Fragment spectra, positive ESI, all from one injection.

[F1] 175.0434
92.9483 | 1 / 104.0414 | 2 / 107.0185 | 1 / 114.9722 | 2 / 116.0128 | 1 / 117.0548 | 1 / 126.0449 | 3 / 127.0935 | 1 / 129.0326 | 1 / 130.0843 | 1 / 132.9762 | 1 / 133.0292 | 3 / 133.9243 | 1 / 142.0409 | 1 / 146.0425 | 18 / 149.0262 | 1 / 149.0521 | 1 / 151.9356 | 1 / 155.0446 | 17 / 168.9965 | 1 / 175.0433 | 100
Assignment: Fragments with one fitting formula: 117.0548 C5H9O3+. No confident formula. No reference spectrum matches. Observed at 130 s.

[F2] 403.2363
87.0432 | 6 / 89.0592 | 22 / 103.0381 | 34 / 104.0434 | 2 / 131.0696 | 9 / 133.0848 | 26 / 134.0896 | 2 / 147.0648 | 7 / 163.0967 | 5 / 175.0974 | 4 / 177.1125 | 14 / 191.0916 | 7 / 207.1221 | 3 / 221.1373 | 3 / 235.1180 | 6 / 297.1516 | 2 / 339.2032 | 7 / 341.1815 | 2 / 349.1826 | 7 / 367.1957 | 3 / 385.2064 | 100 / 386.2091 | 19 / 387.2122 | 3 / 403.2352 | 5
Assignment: Likely magnesium adduct ion: MgC14H36N4O6Na+. (p = 0.73). Observed at 149 s.

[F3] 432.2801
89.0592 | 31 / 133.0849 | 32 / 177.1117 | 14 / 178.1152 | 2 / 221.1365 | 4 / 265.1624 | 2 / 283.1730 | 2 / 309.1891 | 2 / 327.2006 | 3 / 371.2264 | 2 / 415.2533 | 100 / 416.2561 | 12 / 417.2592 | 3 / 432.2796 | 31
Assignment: [M+NH4]+ of C18H38O10, probably Nonaethylene glycol, OCCOCCOCCOCCOCCOCCOCCOCCOCCO. Class: Organooxygen compounds. (p = 0.87). Observed at 154 s.
Ranked candidates for C18H38O10 [M+NH4]+: Nonaethylene glycol, OCCOCCOCCOCCOCCOCCOCCOCCOCCO: 87%; other: 13%
Fragment ions: 89.0592 = C4H9O2+; 133.0849 = C6H13O3+; 177.1117 = C8H17O4+; 415.2533 = C18H39O10+ (loss of NH3); 432.2796 = C18H42NO10+ precursor

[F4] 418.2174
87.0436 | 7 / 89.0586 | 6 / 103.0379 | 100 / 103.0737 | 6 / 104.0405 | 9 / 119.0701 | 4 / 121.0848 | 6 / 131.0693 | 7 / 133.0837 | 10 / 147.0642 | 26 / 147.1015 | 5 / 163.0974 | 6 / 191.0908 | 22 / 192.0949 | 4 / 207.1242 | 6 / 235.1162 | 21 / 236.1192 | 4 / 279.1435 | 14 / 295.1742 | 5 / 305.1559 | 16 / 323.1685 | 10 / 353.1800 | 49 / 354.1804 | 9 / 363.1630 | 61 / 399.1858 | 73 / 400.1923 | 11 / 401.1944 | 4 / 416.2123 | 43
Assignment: Fragments with one fitting formula: 147.1015 C7H15O3+, 121.0848 C5H13O3+, 103.0379 C4H7O3+, 89.0586 C4H9O2+, 87.0436 C4H7O2+. No confident formula. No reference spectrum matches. Observed at 152 s.

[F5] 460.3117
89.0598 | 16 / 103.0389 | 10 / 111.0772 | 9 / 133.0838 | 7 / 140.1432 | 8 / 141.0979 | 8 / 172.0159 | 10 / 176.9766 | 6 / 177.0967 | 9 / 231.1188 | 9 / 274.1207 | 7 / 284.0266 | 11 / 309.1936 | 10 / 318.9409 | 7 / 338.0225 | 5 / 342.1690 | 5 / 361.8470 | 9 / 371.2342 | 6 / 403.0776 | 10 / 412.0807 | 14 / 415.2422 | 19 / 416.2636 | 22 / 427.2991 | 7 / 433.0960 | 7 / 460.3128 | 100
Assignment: Fragments with one fitting formula: 140.1432 C9H18N+, 103.0389 C4H7O3+, 89.0598 C4H9O2+. No confident formula. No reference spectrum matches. Observed at 155 s.

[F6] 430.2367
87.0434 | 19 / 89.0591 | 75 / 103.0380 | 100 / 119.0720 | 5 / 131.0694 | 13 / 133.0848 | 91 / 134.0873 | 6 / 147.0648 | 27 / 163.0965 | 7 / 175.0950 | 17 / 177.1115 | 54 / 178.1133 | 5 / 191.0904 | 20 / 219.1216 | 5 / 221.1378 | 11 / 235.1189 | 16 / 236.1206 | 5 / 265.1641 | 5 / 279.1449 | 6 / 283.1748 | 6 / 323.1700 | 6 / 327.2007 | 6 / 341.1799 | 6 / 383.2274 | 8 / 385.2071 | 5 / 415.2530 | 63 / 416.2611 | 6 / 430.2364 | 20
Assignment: Fragments with one fitting formula: 103.0380 C4H7O3+, 89.0591 C4H9O2+, 87.0434 C4H7O2+. No confident formula. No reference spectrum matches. Observed at 157 s.

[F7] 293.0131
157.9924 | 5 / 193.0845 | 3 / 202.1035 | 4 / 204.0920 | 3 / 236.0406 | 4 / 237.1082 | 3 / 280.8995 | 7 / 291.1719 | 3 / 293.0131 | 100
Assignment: Best ion formula, uncertain: C9H10N4NaO2S2+. This scan alone may not settle the call. Observed at 146 s.

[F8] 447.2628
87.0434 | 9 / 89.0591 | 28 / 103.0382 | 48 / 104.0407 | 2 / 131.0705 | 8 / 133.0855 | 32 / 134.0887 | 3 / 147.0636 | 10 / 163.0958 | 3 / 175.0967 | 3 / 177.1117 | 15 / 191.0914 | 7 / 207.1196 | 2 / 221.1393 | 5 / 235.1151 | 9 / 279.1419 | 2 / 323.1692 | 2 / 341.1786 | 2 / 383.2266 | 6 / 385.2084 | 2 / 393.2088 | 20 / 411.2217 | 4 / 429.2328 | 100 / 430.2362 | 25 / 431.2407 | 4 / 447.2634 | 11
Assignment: Fragments with one fitting formula: 131.0705 C6H11O3+, 103.0382 C4H7O3+, 89.0591 C4H9O2+, 87.0434 C4H7O2+. No confident formula. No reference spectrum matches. Observed at 156 s.

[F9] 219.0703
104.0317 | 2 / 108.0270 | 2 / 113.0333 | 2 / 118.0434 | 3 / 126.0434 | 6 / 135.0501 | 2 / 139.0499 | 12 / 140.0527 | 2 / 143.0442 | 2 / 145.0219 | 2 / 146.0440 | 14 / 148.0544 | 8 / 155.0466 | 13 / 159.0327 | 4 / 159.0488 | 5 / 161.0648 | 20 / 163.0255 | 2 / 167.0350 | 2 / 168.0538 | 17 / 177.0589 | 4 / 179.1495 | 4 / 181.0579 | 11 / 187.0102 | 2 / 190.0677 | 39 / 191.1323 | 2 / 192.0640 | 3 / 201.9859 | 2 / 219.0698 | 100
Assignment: Losses from the precursor: C2H4O2 to 159.0488. Fragments with one fitting formula: 143.0442 C5H7N2O3+. No confident formula. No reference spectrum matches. Observed at 150 s.

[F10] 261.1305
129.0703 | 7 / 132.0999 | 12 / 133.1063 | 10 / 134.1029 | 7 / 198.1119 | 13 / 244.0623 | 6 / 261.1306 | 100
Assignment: Best ion formula, uncertain: C10H22NaO6+. Another ion of the same compound would help confirm this. Observed at 96 s.

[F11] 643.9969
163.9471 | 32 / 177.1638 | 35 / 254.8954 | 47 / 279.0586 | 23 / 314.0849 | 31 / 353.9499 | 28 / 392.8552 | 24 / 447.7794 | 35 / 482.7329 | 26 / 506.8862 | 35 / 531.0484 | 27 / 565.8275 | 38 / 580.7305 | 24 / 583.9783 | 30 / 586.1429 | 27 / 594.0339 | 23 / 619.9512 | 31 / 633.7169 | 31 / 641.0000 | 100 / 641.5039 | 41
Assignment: Reads as inorganic or metal-containing ion. (p = 0.65). Observed at 108 s.

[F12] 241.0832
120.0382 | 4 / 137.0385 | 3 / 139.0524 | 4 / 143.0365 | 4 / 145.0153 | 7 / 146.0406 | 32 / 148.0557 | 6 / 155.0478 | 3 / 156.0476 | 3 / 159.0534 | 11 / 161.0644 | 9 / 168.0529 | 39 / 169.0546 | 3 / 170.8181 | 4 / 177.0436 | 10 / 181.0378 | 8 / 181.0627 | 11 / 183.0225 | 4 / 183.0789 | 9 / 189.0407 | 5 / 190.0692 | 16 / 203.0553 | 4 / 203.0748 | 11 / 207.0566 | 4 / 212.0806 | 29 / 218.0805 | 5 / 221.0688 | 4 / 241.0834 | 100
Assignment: Losses from the precursor: C2H4O2 to 181.0627. No confident formula. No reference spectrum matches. Observed at 158 s.

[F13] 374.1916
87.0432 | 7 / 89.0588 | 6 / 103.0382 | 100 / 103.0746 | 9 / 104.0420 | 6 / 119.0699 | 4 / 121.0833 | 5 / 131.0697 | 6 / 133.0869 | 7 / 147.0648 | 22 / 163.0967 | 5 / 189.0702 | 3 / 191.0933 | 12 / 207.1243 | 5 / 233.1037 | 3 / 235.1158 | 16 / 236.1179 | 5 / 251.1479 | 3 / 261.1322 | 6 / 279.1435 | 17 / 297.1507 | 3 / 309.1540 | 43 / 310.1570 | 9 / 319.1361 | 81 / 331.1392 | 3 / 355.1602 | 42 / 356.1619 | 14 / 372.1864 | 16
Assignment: Fragments with one fitting formula: 103.0382 C4H7O3+, 89.0588 C4H9O2+, 87.0432 C4H7O2+. Formula candidates: C16H28N3O7+ (70% of fragment height). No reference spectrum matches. Observed at 142 s.

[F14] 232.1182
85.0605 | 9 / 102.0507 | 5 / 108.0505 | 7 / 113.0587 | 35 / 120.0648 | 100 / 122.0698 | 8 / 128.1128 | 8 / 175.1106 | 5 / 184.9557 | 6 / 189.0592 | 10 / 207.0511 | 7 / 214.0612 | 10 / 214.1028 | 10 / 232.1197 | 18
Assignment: Best ion formula, uncertain: C10H18NO5+. This scan alone may not settle the call. (p = 0.77). Observed at 120 s.
Fragment ions: 113.0587 = C6H9O2+ (loss of C4H9NO3); 120.0648 = C4H10NO3+ (loss of C6H8O2); 232.1197 = C10H18NO5+ precursor

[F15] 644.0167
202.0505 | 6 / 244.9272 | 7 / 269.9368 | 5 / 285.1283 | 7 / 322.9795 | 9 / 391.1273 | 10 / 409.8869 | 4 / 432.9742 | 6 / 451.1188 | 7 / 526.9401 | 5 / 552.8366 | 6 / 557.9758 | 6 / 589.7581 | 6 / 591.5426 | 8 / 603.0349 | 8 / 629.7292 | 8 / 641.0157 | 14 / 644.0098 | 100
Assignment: Reads as inorganic or metal-containing ion. (p = 0.65). Observed at 115 s.

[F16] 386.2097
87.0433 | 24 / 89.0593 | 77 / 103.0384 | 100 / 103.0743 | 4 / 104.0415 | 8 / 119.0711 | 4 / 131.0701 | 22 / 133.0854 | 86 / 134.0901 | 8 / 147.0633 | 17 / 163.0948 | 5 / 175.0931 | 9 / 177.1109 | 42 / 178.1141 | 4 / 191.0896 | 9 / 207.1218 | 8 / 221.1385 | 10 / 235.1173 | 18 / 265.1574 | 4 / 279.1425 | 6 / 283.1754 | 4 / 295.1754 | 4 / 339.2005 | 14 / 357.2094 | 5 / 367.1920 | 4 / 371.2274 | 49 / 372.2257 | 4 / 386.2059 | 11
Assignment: Likely magnesium adduct ion: MgC13H34N2O9+. (p = 0.74). Observed at 149 s.

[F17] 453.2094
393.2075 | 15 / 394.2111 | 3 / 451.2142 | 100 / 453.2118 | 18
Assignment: The ion is C18H38KO10+. Another ion of the same compound would help confirm this. Much of the strong signal is not assigned to this ion. Observed at 155 s.

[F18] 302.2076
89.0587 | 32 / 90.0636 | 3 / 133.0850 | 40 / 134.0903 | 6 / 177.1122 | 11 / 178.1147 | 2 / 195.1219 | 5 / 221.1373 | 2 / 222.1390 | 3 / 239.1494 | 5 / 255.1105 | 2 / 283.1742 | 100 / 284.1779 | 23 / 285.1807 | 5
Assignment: Likely magnesium adduct ion: MgC16H31O2Na+. (p = 0.53). Observed at 126 s.

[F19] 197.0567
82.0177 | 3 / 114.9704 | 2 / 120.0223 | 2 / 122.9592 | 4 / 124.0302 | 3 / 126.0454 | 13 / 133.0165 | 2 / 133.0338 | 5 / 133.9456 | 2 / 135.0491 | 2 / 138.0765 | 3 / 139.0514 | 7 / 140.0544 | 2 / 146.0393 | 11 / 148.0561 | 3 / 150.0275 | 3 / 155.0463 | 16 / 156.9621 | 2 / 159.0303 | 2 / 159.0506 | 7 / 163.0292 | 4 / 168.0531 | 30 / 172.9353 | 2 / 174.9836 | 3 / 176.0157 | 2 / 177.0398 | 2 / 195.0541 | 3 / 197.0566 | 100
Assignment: Best ion formula, uncertain: C11H10NaO2+. Another ion of the same compound would help confirm this. Observed at 141 s.

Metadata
Organism: Homo sapiens
Mass spectrometer: maXis impact HD
This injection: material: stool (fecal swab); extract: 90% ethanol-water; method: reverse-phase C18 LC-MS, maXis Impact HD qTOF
Title: American Gut Phase 1 - Metabolomics
Repository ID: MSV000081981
